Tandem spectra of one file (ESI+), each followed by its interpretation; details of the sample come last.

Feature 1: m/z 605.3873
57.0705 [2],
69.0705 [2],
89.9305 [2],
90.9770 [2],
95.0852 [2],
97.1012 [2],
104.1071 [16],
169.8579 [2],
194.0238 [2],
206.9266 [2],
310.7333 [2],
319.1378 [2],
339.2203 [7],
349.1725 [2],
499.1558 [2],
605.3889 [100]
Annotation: Low-mass fragments fit 104.1071 C5H14NO+, 97.1012 C7H13+, 69.0705 C5H9+, 57.0705 C4H9+. Commonly read as 104.1071 (choline), though other structures fit. tR 35.5 min.

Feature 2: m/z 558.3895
59.0499 [8] (C3H7O+),
86.0969 [16] (C5H12N+),
104.1073 [66] (C5H14NO+),
146.9818 [6] (C2H5NaO4P+),
499.3158 [100] (C25H49NaO6P+),
500.3193 [12]
Annotation: Likely formula C28H58NO6P ([M+Na]+, ion C28H58NNaO6P+). Class: Glycerophospholipids. tR 35.5 min.
Ranked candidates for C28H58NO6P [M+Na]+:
  CCCCCCCCCCCCCCCCCCOCC(CP(=O)([O-])OCC[N+](C)(C)C)OC(C)=O 0.18
  1-octadecyl-2-(1E-ethenyl)-glycero-3-phosphocholine, C=COC(COCCCCCCCCCCCCCCCCCC)COP(=O)([O-])OCC[N+](C)(C)C 0.13
  CCCCCCC=CCCCCCCCCCCCOCC(COP(=O)([O-])OCC[N+](C)(C)C)OC 0.05
  something else 0.64

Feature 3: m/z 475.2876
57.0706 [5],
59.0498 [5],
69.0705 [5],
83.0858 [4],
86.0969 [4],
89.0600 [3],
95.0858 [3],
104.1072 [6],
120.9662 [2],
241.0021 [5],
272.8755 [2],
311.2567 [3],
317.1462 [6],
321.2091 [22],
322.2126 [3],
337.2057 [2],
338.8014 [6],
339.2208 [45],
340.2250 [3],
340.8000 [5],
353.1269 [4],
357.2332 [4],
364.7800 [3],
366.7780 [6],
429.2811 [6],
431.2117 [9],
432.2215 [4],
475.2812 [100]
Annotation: Low-mass fragments fit 104.1072 C5H14NO+, 95.0858 C7H11+, 89.0600 C4H9O2+, 86.0969 C5H12N+, 83.0858 C6H11+, 69.0705 C5H9+, 59.0498 C3H7O+, 57.0706 C4H9+. tR 35.5 min.

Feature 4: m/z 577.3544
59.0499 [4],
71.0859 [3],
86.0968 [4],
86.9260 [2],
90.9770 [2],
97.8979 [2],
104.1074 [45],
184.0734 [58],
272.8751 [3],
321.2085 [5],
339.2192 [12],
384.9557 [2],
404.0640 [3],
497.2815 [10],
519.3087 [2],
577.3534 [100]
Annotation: Low-mass fragments fit 104.1074 C5H14NO+, 86.0968 C5H12N+. Commonly read as 104.1074 (choline), though other structures fit. tR 35.5 min.

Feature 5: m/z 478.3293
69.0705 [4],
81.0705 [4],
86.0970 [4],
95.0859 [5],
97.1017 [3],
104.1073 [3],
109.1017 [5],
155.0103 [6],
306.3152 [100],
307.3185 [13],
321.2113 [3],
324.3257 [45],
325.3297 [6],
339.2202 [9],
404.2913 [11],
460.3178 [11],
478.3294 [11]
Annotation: Ion formula C24H49NO6P+; adduct and structure open. tR 35.5 min.

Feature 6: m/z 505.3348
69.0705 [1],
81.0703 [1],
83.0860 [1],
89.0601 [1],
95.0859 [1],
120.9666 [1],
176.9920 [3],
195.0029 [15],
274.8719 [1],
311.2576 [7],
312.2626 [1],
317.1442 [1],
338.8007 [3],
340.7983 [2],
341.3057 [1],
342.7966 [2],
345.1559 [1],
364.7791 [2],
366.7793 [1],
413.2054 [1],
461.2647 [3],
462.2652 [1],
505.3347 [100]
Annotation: Ion formula C24H50NaO9+; adduct and structure open. Another ion of the same compound would help confirm this. tR 35.5 min.

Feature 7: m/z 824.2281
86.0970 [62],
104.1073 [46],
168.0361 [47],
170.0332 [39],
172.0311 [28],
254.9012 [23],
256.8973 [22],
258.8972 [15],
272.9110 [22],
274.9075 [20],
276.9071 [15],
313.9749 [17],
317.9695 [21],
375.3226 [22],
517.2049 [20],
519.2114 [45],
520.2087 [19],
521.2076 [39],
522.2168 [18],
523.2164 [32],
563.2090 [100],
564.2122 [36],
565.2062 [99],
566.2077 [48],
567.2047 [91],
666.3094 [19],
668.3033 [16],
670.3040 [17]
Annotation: Low-mass fragments fit 104.1073 C5H14NO+, 86.0970 C5H12N+. Commonly read as 104.1073 (choline), 86.0970 (leucine or isoleucine immonium), though other structures fit. tR 35.5 min.

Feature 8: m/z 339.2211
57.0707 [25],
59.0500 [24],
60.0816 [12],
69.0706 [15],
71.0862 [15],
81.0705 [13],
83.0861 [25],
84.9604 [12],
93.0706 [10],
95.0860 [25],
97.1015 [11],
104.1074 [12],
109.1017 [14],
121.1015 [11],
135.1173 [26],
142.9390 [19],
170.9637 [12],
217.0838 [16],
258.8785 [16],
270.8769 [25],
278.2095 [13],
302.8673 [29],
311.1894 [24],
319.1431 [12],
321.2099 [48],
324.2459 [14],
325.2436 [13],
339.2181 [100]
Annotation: Low-mass fragments fit 135.1173 C10H15+, 121.1015 C9H13+, 109.1017 C8H13+, 104.1074 C5H14NO+, 97.1015 C7H13+, 95.0860 C7H11+, 93.0706 C7H9+, 83.0861 C6H11+, 81.0705 C6H9+, 71.0862 C5H11+, 69.0706 C5H9+. Commonly read as 104.1074 (choline), though other structures fit. tR 35.5 min.

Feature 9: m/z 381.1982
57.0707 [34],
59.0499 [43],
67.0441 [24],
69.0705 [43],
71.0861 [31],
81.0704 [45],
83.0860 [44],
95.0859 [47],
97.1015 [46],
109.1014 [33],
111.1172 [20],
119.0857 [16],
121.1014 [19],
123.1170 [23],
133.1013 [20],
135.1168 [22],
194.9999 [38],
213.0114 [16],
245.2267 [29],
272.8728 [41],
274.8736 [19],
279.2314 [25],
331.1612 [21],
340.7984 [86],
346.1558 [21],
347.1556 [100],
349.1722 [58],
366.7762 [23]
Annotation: Precursor loses CH4O to 349.1722. Low-mass fragments fit 135.1168 C10H15+, 133.1013 C10H13+, 123.1170 C9H15+, 121.1014 C9H13+, 119.0857 C9H11+, 111.1172 C8H15+, 109.1014 C8H13+, 97.1015 C7H13+, 95.0859 C7H11+, 83.0860 C6H11+, 81.0704 C6H9+, 71.0861 C5H11+, 69.0705 C5H9+, 59.0499 C3H7O+. tR 35.6 min.

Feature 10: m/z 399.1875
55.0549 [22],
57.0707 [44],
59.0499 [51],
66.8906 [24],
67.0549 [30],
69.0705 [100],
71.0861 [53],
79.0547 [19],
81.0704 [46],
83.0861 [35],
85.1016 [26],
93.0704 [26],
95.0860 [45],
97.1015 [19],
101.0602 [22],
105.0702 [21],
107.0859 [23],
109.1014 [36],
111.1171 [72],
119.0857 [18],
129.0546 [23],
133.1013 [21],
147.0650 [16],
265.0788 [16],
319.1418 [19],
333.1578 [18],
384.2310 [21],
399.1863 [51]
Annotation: Low-mass fragments fit 133.1013 C10H13+, 129.0546 C6H9O3+, 119.0857 C9H11+, 111.1171 C8H15+, 109.1014 C8H13+, 107.0859 C8H11+, 105.0702 C8H9+, 101.0602 C5H9O2+, 97.1015 C7H13+, 95.0860 C7H11+, 93.0704 C7H9+, 85.1016 C6H13+, 83.0861 C6H11+, 81.0704 C6H9+, 79.0547 C6H7+, 71.0861 C5H11+, 69.0705 C5H9+, 67.0549 C5H7+, 55.0549 C4H7+. Formula candidates: C17H27N4O7+ (score 0.11, explains 80%). tR 35.6 min.

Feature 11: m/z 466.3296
57.0706 [10] (C4H9+),
59.0498 [9] (C3H7O+),
67.0187 [14] (C4H3O+),
71.0862 [7] (C5H11+),
81.0704 [7] (C6H9+),
83.0861 [4],
89.0602 [8],
90.9772 [4],
95.0860 [6] (C7H11+),
97.1018 [7] (C7H13+),
101.0600 [45] (C5H9O2+),
104.1076 [7] (C5H14NO+),
155.0109 [8] (C3H8O5P+),
184.0739 [9] (C5H15NO4P+),
200.9743 [8],
293.3039 [3],
294.3153 [100] (C20H40N+),
295.3193 [11],
312.3260 [38] (C20H42NO+),
313.3306 [3],
339.2208 [3],
341.3058 [4],
392.2931 [9] (C20H43NO4P+),
448.3179 [8],
466.3331 [7] (C23H49NO6P+ precursor)
Annotation: Likely formula C23H48NO6P ([M+H]+, ion C23H49NO6P+). Class: Glycerophospholipids. tR 35.6 min.

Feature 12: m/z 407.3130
55.0549 [6] (C4H7+),
57.0708 [18] (C4H9+),
59.0499 [9] (C3H7O+),
69.0706 [18] (C5H9+),
71.0861 [15] (C5H11+),
80.0500 [17],
81.0190 [38] (CH5O4+),
81.0703 [11] (C6H9+),
83.0861 [13] (C6H11+),
89.0603 [25],
94.0267 [6],
95.0860 [11] (C7H11+),
97.1016 [14] (C7H13+),
104.1075 [6],
129.0523 [27] (C4H10NaO3+),
133.0859 [12],
250.1786 [22],
252.8797 [5],
254.8799 [6],
256.8783 [15],
258.8777 [15],
274.8723 [5],
300.8687 [11],
301.1412 [17],
302.8679 [16],
338.8029 [21],
364.7814 [9],
407.3139 [100] (C23H44NaO4+ precursor)
Annotation: Probably MG 20:1, C23H44O4, as [M+Na]+. Another ion of the same compound would help confirm this. tR 35.6 min.

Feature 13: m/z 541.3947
57.0342 [10] (C3H5O+),
57.0706 [4],
59.0499 [100] (C3H7O+),
71.0861 [3],
85.1015 [3],
89.0603 [14] (C4H9O2+),
90.9771 [6],
101.0601 [23] (C5H9O2+),
104.1074 [16],
117.0911 [20] (C6H13O2+),
133.0859 [8] (C6H13O3+),
218.9393 [3],
220.9372 [7],
274.9532 [3]
Annotation: Tentatively PPG (9), CC(O)COC(C)COC(C)COC(C)COC(C)COC(C)COC(C)COC(C)COC(C)CO (C27H56O10, [M+H]+). Class: Organooxygen compounds. tR 35.6 min.
Ranked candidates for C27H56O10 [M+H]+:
  PPG (9), CC(O)COC(C)COC(C)COC(C)COC(C)COC(C)COC(C)COC(C)COC(C)CO 0.61
  something else 0.39

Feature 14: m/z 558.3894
59.0499 [6] (C3H7O+),
86.0969 [16] (C5H12N+),
104.1073 [64] (C5H14NO+),
146.9816 [5] (C2H5NaO4P+),
499.3159 [100] (C25H49NaO6P+),
500.3190 [12]
Annotation: Likely formula C28H58NO6P ([M+Na]+, ion C28H58NNaO6P+). Class: Glycerophospholipids. tR 35.6 min.

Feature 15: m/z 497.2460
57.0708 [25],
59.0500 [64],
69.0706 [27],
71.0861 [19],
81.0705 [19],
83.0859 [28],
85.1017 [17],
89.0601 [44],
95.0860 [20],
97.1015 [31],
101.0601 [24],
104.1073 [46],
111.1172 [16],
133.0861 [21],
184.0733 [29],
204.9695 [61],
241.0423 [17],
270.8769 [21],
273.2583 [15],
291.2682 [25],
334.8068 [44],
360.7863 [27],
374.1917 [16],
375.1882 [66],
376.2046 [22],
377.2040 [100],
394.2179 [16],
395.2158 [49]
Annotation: Low-mass fragments fit 133.0861 C6H13O3+, 111.1172 C8H15+, 104.1073 C5H14NO+, 101.0601 C5H9O2+, 97.1015 C7H13+, 95.0860 C7H11+, 89.0601 C4H9O2+, 85.1017 C6H13+, 83.0859 C6H11+, 81.0705 C6H9+, 71.0861 C5H11+, 69.0706 C5H9+. Commonly read as 133.0861 (polyethylene glycol unit), 104.1073 (choline), 89.0601 (polyethylene glycol unit), though other structures fit. tR 35.6 min.

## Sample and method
Organism or sample type: Bathymodiolus puteoserpentis
MS platform: Q Exactive
Preparation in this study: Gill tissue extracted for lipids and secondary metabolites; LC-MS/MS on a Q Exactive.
Sample metadata: material: gill tissue
Project: Bathymodiolus comp
